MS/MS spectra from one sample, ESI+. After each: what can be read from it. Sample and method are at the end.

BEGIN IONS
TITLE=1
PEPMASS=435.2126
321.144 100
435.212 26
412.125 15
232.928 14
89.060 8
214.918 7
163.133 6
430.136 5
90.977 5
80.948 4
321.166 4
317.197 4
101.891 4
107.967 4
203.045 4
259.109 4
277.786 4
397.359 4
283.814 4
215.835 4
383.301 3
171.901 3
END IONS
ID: Likely formula C18H37O8P ([M+Na]+, ion C18H37NaO8P+). Class: Organic phosphoric acids and derivatives. This scan alone may not settle the call. Energy setting: 20.
Assigned peaks: m/z 89.060 C4H9O2+ | m/z 163.133 C8H19O3+ | m/z 203.045 C6H13NaO4P+ | m/z 321.144 C12H27NaO6P+ (loss of C6H10O2) | m/z 435.212 precursor
Chance of each structure for C18H37O8P [M+Na]+: bis(2-butoxyethyl) 2-(4-oxobutoxy)ethyl phosphate, CCCCOCCOP(=O)(OCCOCCCC)OCCOCCCC=O 0.10 | CCCCOCCOP(=O)(OCCOCCCC)OCCOC(=O)CCC (in silico) 0.07 | not listed 0.83

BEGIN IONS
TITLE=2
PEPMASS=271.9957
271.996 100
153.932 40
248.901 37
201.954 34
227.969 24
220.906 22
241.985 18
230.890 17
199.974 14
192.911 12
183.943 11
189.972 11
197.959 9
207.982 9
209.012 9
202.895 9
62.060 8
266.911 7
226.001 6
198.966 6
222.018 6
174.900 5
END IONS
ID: Reads as inorganic or metal-containing ion. Energy setting: 20.

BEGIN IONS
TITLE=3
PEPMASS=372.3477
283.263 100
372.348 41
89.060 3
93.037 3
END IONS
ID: Tentatively 2-hexadecanoyloxyethyl-(2-hydroxyethyl)-dimethylazanium, CCCCCCCCCCCCCCCC(=O)OCC[N+](C)(C)CCO or a related isomer (C22H46NO3, [M]+). Energy setting: 25.
Assigned peaks: m/z 283.263 C18H35O2+ (loss of C4H11NO) | m/z 372.348 precursor
Chance of each structure for C22H46NO3 [M]+: 2-hexadecanoyloxyethyl-(2-hydroxyethyl)-dimethylazanium, CCCCCCCCCCCCCCCC(=O)OCC[N+](C)(C)CCO 0.64 | not listed 0.36

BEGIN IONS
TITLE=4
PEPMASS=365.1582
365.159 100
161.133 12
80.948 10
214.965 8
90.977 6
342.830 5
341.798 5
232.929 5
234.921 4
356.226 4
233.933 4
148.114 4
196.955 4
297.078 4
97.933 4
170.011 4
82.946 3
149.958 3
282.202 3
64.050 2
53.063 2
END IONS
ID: Best ion formula, uncertain: C14H30KO8+. This ion alone may not settle the call. Energy setting: 25.

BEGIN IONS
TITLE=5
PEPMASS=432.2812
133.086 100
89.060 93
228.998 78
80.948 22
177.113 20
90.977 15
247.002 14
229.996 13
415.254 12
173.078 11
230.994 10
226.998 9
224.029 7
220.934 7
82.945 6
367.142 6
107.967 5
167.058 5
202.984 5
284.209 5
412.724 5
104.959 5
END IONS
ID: [M+NH4]+ of C18H38O10, probably Nonaethylene glycol, OCCOCCOCCOCCOCCOCCOCCOCCOCCO. Class: Organooxygen compounds. Energy setting: 25.
Assigned peaks: m/z 89.060 C4H9O2+ from *CCOCCO | m/z 133.086 C6H13O3+ from *CCOCCOCCO | m/z 177.113 C8H17O4+ from *CCOCCOCCOCCO | m/z 415.254 C18H39O10+ (loss of NH3)
Chance of each structure for C18H38O10 [M+NH4]+: Nonaethylene glycol, OCCOCCOCCOCCOCCOCCOCCOCCOCCO 0.72 | not listed 0.28

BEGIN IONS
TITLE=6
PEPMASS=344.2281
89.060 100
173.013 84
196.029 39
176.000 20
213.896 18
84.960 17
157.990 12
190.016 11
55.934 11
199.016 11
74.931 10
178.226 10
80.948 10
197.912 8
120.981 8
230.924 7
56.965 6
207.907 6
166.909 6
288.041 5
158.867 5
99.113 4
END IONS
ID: Ion formula C14H34NO8+; adduct and structure open. This ion alone may not settle the call. Much of the strong signal is not assigned to this ion. Energy setting: 60.

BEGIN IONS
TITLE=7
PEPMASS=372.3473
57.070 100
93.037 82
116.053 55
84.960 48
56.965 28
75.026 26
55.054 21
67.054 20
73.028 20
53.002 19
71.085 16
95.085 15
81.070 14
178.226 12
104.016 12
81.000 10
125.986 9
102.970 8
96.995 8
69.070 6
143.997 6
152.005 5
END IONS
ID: Best ion formula, uncertain: C22H46NO3+. Much of the strong signal is not assigned to this ion. Energy setting: 80.

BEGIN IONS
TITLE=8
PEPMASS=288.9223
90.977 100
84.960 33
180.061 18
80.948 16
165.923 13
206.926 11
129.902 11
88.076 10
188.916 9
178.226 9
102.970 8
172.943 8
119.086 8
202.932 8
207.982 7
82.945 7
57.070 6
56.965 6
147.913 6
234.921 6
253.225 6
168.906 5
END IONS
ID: Reads as inorganic or metal-containing ion. Energy setting: 50.

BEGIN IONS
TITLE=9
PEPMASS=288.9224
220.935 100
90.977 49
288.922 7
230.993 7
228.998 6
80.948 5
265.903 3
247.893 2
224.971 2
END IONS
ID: Reads as inorganic or metal-containing ion. This scan alone may not settle the call. Energy setting: 15.

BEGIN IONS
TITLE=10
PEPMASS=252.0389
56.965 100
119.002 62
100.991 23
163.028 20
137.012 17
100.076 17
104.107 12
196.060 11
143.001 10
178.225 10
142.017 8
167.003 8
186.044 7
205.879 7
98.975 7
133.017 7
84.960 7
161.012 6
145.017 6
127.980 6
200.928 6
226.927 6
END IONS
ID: Reads as inorganic or metal-containing ion. This scan alone may not settle the call. Energy setting: 50.

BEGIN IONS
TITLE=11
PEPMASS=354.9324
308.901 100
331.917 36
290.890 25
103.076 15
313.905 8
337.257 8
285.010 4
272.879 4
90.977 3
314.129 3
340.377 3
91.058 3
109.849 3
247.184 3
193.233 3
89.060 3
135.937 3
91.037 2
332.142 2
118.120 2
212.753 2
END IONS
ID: Reads as inorganic or metal-containing ion. Energy setting: 25.

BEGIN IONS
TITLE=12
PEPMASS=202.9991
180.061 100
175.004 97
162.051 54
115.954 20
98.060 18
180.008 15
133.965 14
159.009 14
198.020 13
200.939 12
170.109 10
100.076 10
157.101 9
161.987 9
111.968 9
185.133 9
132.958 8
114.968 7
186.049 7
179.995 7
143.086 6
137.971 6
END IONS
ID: Reads as metal adduct ion. Energy setting: 30.

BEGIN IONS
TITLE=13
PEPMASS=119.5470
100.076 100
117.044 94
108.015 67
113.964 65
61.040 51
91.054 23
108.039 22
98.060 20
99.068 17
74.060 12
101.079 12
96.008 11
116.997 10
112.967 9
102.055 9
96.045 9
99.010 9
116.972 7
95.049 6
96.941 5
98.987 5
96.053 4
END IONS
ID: No confident formula. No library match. Energy setting: 10.

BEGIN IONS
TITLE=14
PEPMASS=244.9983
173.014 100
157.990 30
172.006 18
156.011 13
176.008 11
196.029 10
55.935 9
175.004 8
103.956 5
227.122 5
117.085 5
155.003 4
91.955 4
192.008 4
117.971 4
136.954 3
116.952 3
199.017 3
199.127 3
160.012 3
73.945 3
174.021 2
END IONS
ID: Reads as iron adduct ion (FeC7H11NO5+). Energy setting: 40.

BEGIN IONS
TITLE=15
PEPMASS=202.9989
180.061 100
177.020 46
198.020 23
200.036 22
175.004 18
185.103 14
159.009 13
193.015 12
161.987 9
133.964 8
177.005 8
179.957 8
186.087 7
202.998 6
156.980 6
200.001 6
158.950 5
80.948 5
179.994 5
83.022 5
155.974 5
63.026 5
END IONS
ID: Losses from the precursor: CO to 175.004, CO2 to 159.009. No confident formula. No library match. Energy setting: 15.

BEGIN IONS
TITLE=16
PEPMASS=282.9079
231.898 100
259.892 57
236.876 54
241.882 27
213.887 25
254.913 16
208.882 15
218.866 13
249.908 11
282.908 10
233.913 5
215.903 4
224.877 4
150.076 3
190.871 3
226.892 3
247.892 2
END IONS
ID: Reads as inorganic or metal-containing ion. Energy setting: 25.

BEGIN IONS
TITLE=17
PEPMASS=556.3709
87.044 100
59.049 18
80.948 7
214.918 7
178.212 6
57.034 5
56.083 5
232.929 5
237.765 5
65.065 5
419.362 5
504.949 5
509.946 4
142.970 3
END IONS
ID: Low-mass fragments fit 87.044 C4H7O2+, 59.049 C3H7O+, 57.034 C3H5O+. No confident formula. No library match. Energy setting: 40.

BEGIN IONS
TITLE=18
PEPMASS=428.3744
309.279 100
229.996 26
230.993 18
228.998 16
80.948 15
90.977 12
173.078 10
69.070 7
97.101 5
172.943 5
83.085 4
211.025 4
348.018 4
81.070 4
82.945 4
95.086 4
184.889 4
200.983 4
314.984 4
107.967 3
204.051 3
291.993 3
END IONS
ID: Best ion formula, uncertain: C25H50NO4+. Energy setting: 40.
Assigned peaks: m/z 69.070 C5H9+ | m/z 81.070 C6H9+ | m/z 83.085 C6H11+ | m/z 97.101 C7H13+ | m/z 309.279 C20H37O2+ (loss of C5H13NO2)

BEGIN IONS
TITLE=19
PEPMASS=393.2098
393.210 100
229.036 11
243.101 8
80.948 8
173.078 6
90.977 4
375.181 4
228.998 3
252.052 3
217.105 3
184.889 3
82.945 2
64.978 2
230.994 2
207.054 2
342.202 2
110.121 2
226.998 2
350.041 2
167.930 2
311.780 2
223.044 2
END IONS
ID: Ion formula C16H34NaO9+; adduct and structure open. This scan alone may not settle the call. Energy setting: 40.

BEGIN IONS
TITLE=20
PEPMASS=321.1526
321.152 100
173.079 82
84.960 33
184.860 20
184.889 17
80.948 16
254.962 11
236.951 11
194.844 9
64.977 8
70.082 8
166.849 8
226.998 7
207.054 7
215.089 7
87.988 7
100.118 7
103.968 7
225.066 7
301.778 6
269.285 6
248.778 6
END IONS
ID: Ion formula C12H26NaO8+; adduct and structure open. This scan alone may not settle the call. Energy setting: 40.

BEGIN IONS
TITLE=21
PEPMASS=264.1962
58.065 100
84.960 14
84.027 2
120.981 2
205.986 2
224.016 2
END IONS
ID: Tentatively Tramadol, COc1cccc(C2(O)CCCCC2CN(C)C)c1 or a related isomer (C16H25NO2, [M+H]+). Energy setting: 40.
Assigned peaks: m/z 58.065 C3H8N+
Chance of each structure for C16H25NO2 [M+H]+: Tramadol, COc1cccc(C2(O)CCCCC2CN(C)C)c1 0.33 | Desvenlafaxine, CN(C)CC(c1ccc(O)cc1)C1(O)CCCCC1 0.12 | CC1CCCC(CN(C)C)C1(O)c1cccc(O)c1 0.04 | not listed 0.51

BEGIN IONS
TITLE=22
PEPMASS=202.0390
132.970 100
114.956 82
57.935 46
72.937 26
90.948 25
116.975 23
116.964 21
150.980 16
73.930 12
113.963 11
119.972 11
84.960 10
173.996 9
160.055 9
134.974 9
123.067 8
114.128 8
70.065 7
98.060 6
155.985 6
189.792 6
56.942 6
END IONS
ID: Reads as inorganic or metal-containing ion. Energy setting: 40.

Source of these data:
Source given for the study: Homo sapiens
Data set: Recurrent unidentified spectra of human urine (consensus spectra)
